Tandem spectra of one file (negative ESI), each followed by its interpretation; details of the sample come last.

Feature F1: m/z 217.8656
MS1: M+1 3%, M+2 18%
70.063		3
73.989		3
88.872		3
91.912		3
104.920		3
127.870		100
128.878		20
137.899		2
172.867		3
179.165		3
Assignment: Reads as inorganic or metal-containing ion. Observed at 41 s. CE 35.

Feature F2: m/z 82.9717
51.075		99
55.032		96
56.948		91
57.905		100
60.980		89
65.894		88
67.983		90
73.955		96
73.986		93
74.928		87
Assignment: Reads as inorganic or metal-containing ion. Observed at 37 s. CE 35.

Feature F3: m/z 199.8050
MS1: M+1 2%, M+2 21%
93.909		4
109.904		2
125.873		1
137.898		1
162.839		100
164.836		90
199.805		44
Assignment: Reads as inorganic or metal-containing ion. Observed at 43 s. CE 35.

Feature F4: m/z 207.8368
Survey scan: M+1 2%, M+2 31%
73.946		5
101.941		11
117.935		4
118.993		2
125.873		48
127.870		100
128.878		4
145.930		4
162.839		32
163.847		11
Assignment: Reads as inorganic or metal-containing ion. Observed at 43 s. CE 35.

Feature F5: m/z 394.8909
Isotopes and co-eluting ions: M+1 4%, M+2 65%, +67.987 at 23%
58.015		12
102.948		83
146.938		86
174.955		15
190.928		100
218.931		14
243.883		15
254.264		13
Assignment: Reads as inorganic or metal-containing ion. Observed at 38 s. CE 35.

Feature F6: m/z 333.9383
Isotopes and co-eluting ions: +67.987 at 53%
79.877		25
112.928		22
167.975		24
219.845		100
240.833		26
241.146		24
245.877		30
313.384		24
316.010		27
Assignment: Reads as inorganic or metal-containing ion. Observed at 40 s. CE 35.

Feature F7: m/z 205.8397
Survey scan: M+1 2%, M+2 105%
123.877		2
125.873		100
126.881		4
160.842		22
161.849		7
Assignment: Reads as inorganic or metal-containing ion. Observed at 43 s. CE 35.

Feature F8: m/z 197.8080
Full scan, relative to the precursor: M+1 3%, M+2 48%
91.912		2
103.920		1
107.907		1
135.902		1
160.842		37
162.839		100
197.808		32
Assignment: Reads as inorganic or metal-containing ion. Observed at 42 s. CE 35.

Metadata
Sample origin: Vibrio cholerae
Acquired on: Thermo Fusion Orbitrap
Sample: method: rp neg; material: bacterial cells; strain: N16961 background; sample source: Bacterial origin; factor: mutanat
Title: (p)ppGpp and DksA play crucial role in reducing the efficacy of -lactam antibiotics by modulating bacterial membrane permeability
